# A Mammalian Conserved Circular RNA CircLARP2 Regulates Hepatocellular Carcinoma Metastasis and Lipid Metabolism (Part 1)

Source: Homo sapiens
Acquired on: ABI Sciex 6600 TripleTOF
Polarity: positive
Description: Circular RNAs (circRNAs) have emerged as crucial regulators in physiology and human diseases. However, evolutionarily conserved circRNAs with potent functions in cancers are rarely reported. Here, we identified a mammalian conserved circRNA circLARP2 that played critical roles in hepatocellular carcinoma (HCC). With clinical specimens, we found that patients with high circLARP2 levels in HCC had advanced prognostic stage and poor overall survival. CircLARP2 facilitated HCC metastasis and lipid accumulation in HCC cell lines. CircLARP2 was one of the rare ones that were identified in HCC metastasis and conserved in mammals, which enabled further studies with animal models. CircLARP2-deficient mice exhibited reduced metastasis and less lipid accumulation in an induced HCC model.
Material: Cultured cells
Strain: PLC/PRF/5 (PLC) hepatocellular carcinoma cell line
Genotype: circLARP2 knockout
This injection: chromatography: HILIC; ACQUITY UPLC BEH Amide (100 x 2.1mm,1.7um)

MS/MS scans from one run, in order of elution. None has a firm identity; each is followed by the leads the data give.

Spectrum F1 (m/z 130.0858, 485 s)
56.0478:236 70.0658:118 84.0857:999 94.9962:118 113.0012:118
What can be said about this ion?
Mass differences fit C2H4O2 to 70.0658. Tentative composition C6H12NO2+. Possibly formed in the source. Much of the strong signal is not assigned to this ion.

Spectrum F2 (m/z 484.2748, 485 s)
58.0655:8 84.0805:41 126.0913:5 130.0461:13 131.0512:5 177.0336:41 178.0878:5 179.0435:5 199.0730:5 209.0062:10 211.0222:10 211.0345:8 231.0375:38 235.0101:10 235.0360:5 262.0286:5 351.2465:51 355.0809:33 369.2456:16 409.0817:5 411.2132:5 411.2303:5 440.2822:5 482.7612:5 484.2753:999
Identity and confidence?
Fragments with one fitting formula: 84.0805 C5H10N+, 58.0655 C3H8N+.

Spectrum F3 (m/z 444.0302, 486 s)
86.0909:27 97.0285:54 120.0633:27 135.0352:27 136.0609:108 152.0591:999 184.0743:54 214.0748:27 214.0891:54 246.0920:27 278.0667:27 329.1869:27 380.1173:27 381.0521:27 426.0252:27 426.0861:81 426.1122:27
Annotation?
Tentatively Guanosine diphosphate, Nc1nc(=O)c2ncn(C3OC(COP(=O)(O)OP(=O)(O)O)C(O)C3O)c2[nH]1 (C10H15N5O11P2, [M+H]+).
Ranked candidates for C10H15N5O11P2 [M+H]+: Guanosine diphosphate, Nc1nc(=O)c2ncn(C3OC(COP(=O)(O)OP(=O)(O)O)C(O)C3O)c2[nH]1 (0.70); none of these (0.30)
